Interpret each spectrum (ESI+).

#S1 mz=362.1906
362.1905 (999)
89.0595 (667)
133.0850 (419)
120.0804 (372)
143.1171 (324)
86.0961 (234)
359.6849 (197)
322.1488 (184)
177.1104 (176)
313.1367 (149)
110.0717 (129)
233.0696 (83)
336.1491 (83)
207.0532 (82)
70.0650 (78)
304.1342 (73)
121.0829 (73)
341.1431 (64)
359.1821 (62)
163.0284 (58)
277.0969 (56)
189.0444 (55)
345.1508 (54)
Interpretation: By mass alone: 89.0595 C4H9O2+, 86.0961 C5H12N+, 70.0650 C4H8N+. Possible markers: 89.0595 (polyethylene glycol unit), 86.0961 (leucine or isoleucine immonium). Retention time: 3.7 min.

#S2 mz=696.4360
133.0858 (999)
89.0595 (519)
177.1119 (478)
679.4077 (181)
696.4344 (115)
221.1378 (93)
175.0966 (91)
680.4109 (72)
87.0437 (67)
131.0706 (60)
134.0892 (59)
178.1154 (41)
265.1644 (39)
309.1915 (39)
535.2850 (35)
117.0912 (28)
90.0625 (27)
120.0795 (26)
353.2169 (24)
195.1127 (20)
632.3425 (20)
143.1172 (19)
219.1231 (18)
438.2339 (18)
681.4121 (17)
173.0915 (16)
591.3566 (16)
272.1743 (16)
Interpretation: [M+NH4]+ of C30H62O16, probably HO-PEG15-OH, OCCOCCOCCOCCOCCOCCOCCOCCOCCOCCOCCOCCOCCOCCOCCO. Likely class: Organooxygen compounds. Retention time: 3.7 min.
Annotated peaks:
  696.4344: C30H66NO16+ (precursor)
  679.4077: C30H63O16+
  221.1378: C10H21O5+
  177.1119: C8H17O4+
  175.0966: C8H15O4+
  133.0858: C6H13O3+
  131.0706: C6H11O3+
  89.0595: C4H9O2+
  87.0437: C4H7O2+
Chance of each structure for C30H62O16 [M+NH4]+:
  HO-PEG15-OH, OCCOCCOCCOCCOCCOCCOCCOCCOCCOCCOCCOCCOCCOCCOCCO 75%
  not listed 25%

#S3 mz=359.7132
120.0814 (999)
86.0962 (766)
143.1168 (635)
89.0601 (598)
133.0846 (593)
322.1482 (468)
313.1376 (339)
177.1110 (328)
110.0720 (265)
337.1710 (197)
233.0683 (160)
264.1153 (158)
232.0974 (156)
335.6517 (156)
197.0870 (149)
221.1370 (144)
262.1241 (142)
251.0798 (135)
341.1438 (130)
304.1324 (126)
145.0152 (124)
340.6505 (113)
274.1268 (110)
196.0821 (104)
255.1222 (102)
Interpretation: By mass alone: 120.0814 C8H10N+, 89.0601 C4H9O2+, 86.0962 C5H12N+. Possible markers: 120.0814 (phenylalanine immonium), 89.0601 (polyethylene glycol unit), 86.0962 (leucine or isoleucine immonium). Retention time: 3.7 min.

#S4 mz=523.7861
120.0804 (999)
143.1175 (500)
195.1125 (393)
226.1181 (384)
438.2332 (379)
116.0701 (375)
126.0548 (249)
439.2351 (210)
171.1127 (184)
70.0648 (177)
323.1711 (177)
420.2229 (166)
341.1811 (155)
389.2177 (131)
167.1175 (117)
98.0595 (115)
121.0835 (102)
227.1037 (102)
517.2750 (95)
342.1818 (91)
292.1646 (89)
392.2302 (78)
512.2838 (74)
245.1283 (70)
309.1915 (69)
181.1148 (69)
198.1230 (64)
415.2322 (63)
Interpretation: By mass alone: 116.0701 C5H10NO2+, 70.0648 C4H8N+. Possible markers: 70.0648 (proline immonium). Retention time: 3.7 min.

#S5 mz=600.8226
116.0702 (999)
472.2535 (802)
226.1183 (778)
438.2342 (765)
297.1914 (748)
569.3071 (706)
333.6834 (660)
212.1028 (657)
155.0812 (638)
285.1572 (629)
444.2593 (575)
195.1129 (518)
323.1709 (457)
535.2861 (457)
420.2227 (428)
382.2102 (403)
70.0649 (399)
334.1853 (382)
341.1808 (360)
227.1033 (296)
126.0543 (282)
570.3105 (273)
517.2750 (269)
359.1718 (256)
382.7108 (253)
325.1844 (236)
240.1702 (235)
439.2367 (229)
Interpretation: By mass alone: 116.0702 C5H10NO2+, 70.0649 C4H8N+. Possible markers: 70.0649 (proline immonium). Retention time: 3.7 min.

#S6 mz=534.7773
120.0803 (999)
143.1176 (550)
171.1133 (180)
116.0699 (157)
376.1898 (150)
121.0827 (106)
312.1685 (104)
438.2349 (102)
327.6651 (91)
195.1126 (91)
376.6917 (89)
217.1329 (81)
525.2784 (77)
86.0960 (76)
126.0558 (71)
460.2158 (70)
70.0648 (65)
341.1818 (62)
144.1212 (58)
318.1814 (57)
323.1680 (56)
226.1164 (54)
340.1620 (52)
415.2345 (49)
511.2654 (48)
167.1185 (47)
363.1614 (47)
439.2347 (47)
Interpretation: By mass alone: 116.0699 C5H10NO2+, 86.0960 C5H12N+, 70.0648 C4H8N+. Retention time: 3.7 min.

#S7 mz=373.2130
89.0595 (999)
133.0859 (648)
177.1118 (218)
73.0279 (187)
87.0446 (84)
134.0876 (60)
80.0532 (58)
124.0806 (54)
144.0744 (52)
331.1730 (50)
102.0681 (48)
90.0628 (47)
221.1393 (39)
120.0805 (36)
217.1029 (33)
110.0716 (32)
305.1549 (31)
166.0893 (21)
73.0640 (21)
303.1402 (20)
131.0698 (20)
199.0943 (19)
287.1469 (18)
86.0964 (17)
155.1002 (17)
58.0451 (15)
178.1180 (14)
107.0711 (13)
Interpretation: Probably not a sample metabolite as such: magnesium adduct ion, MgC17H35NO4S+. Retention time: 3.8 min.

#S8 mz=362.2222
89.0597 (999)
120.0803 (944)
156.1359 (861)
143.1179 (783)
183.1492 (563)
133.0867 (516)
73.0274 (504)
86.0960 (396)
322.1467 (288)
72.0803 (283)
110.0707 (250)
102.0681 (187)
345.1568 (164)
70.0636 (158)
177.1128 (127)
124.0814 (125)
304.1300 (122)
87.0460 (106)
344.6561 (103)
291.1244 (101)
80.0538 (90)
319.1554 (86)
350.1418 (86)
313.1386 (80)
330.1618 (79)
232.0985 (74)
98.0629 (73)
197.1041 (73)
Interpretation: By mass alone: 89.0597 C4H9O2+, 86.0960 C5H12N+, 73.0274 C3H5O2+, 72.0803 C4H10N+, 70.0636 C4H8N+. Possible markers: 89.0597 (polyethylene glycol unit), 86.0960 (leucine or isoleucine immonium), 70.0636 (proline immonium). Retention time: 3.8 min.

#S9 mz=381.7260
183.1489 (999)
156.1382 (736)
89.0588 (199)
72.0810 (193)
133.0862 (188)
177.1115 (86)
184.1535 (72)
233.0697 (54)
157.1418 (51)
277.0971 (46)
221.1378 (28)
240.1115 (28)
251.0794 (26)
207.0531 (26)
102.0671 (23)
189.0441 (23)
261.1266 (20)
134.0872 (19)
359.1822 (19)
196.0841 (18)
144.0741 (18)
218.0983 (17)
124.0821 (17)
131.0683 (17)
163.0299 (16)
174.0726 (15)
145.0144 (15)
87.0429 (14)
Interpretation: By mass alone: 89.0588 C4H9O2+, 72.0810 C4H10N+. Possible markers: 89.0588 (polyethylene glycol unit). Retention time: 3.8 min.

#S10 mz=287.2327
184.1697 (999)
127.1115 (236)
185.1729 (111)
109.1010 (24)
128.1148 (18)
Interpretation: [M+H]+ of C15H30N2O3, probably carboxymethyl-dimethyl-[3-(octanoylamino)propyl]azanium, CCCCCCCC(=O)NCCC[N+](C)(C)CC(=O)[O-]. Retention time: 3.8 min.
Annotated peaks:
  184.1697: C11H22NO+
  127.1115: C8H15O+
Chance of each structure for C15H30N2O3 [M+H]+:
  carboxymethyl-dimethyl-[3-(octanoylamino)propyl]azanium, CCCCCCCC(=O)NCCC[N+](C)(C)CC(=O)[O-] 82%
  not listed 18%

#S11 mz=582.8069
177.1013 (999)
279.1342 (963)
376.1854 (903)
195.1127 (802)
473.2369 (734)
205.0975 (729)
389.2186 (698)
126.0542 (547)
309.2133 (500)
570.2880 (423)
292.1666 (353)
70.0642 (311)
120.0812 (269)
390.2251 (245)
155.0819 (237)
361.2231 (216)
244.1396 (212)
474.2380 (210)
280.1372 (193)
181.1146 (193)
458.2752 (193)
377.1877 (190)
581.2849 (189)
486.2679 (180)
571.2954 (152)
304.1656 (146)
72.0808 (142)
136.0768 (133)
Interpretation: By mass alone: 120.0812 C8H10N+, 72.0808 C4H10N+, 70.0642 C4H8N+. Possible markers: 120.0812 (phenylalanine immonium), 70.0642 (proline immonium). Retention time: 3.8 min.

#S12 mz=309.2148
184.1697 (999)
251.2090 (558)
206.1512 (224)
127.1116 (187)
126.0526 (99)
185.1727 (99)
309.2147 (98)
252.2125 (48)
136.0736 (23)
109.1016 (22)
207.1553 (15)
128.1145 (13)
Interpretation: Tentatively carboxymethyl-dimethyl-[3-(octanoylamino)propyl]azanium, CCCCCCCC(=O)NCCC[N+](C)(C)CC(=O)[O-] (C15H30N2O3, [M+Na]+). Likely class: Carboxylic acids and derivatives. Retention time: 3.8 min.
Annotated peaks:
  309.2147: C15H30N2NaO3+ (precursor)
  206.1512: C11H21NNaO+
  184.1697: C11H22NO+
  127.1116: C8H15O+
  126.0526: C4H9NNaO2+
Chance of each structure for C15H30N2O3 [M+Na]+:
  carboxymethyl-dimethyl-[3-(octanoylamino)propyl]azanium, CCCCCCCC(=O)NCCC[N+](C)(C)CC(=O)[O-] 70%
  not listed 30%

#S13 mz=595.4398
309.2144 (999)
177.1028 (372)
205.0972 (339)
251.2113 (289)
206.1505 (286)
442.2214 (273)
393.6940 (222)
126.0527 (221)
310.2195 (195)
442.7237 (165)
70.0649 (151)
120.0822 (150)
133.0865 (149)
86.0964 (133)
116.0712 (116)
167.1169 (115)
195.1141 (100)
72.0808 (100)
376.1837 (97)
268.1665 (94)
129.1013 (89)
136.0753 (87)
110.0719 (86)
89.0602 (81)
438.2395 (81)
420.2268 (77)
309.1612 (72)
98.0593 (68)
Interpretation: Tentatively carboxymethyl-dimethyl-[3-(octanoylamino)propyl]azanium, CCCCCCCC(=O)NCCC[N+](C)(C)CC(=O)[O-] (C15H30N2O3, [2M+Na]+). Another ion of the same compound would help confirm this. Retention time: 3.8 min.
Annotated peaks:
  177.1028: C10H13N2O+
  136.0753: C8H10NO+
  129.1013: C6H13N2O+
  126.0527: C4H9NNaO2+
  120.0822: C8H10N+
  116.0712: C5H10NO2+
  110.0719: C5H8N3+
  86.0964: C5H12N+
  72.0808: C4H10N+
  70.0649: C4H8N+

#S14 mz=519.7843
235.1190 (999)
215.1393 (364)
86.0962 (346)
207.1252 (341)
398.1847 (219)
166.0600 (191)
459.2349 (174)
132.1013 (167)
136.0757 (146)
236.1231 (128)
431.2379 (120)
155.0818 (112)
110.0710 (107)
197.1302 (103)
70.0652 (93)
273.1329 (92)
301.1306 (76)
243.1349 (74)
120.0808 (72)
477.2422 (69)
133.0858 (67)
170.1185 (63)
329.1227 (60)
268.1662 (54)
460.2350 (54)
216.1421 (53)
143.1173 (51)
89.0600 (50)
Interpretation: By mass alone: 86.0962 C5H12N+, 70.0652 C4H8N+. Possible markers: 86.0962 (leucine or isoleucine immonium). Retention time: 3.9 min.

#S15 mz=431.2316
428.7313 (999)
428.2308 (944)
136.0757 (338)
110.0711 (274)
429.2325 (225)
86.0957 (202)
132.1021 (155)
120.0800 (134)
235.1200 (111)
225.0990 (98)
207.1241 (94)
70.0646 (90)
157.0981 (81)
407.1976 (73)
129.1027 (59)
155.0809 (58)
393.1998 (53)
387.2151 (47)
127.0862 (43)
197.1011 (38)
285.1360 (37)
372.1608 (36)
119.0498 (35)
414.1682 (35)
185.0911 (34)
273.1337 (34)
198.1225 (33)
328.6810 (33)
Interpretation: By mass alone: 86.0957 C5H12N+, 70.0646 C4H8N+. Possible markers: 86.0957 (leucine or isoleucine immonium). Retention time: 3.9 min.

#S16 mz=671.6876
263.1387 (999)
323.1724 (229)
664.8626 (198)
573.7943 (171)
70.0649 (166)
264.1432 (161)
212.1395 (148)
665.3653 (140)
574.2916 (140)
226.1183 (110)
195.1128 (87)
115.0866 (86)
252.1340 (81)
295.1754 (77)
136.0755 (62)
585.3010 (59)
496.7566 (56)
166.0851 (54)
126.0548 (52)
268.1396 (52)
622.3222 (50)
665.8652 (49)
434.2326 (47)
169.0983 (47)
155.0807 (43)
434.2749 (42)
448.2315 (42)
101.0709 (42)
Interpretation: By mass alone: 115.0866 C5H11N2O+, 70.0649 C4H8N+. Possible markers: 70.0649 (proline immonium). Retention time: 3.9 min.

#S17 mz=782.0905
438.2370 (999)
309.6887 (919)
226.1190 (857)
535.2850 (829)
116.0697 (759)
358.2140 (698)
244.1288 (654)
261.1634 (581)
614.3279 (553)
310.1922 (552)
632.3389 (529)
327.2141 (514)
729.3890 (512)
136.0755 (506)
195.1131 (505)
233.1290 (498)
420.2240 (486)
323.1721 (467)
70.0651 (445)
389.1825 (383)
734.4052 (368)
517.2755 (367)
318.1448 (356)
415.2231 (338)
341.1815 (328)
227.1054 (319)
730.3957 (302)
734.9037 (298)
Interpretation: By mass alone: 116.0697 C5H10NO2+, 70.0651 C4H8N+. Possible markers: 70.0651 (proline immonium). Retention time: 3.9 min.

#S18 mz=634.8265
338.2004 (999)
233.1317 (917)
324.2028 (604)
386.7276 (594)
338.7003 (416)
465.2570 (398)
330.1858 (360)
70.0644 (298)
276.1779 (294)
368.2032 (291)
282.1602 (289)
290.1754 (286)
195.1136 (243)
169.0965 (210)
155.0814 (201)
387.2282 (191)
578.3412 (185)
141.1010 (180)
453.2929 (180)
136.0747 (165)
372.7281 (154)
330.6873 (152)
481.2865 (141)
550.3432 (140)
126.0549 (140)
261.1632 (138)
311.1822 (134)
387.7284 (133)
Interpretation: By mass alone: 70.0644 C4H8N+. Possible markers: 70.0644 (proline immonium). Retention time: 3.9 min.

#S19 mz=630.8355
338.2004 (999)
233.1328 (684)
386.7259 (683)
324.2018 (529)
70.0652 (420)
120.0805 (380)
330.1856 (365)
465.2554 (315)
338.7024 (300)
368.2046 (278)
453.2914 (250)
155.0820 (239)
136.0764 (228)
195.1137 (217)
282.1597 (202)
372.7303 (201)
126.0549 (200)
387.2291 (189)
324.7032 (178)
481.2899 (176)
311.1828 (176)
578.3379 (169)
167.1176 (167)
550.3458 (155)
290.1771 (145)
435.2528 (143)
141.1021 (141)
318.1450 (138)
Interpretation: By mass alone: 70.0652 C4H8N+. Possible markers: 70.0652 (proline immonium). Retention time: 4.0 min.

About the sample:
Sample origin: Homo sapiens
Instrument: maXis
Material: saliva
Extract: methanol
Time: time point 2
Treatment: after tooth brushing
Data set: SEED - Saliva Metabolomics
MassIVE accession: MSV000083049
